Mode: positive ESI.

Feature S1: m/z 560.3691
362.8269	2
346.8811	5
312.8792	2
311.0343	2
222.9933	1
184.9666	6
165.0937	1
162.9462	2
158.0430	5
146.9787	4
141.9919	3
105.1100	9
104.1061	100	C5H14NO+
87.0993	1
86.0962	52	C5H12N+
81.0682	6
79.0526	8
71.0724	10
60.0810	9	C3H10N+
58.0654	7	C3H8N+
57.0336	3
56.0490	5	C3H6N+
Likely formula C27H56NO7P ([M+Na]+, ion C27H56NNaO7P+). Estimated probability 0.83. Retention time: 193 s.

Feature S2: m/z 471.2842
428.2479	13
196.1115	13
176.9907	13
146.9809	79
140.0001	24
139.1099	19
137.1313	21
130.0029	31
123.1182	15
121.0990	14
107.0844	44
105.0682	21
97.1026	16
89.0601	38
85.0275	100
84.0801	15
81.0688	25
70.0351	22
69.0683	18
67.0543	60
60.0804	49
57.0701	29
Fragments with one fitting formula: 137.1313 C10H17+, 107.0844 C8H11+, 89.0601 C4H9O2+, 85.0275 C4H5O2+, 84.0801 C5H10N+, 81.0688 C6H9+, 67.0543 C5H7+, 60.0804 C3H10N+, 57.0701 C4H9+. Retention time: 205 s.

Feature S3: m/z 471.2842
251.9748	8
225.1646	6
191.0877	22
158.0352	44
146.9666	10
140.9172	62
122.1415	10
112.0215	11
105.0714	31
95.0593	20
85.0283	100	C4H5O2+
81.0705	12	C6H9+
79.0554	13
69.0694	48	C5H9+
67.0541	33	C5H7+
62.9811	10
60.0781	24
58.0644	20
57.0703	31	C4H9+
57.0626	39
57.0332	41	C3H5O+
55.0539	68	C4H7+
Ion formula probably C23H45NaO6P+. This ion alone may not settle the call. Estimated probability 0.59. Retention time: 206 s.

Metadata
Source: Tunicata
MS platform: 6545 Q-TOF LC/MS
Preparation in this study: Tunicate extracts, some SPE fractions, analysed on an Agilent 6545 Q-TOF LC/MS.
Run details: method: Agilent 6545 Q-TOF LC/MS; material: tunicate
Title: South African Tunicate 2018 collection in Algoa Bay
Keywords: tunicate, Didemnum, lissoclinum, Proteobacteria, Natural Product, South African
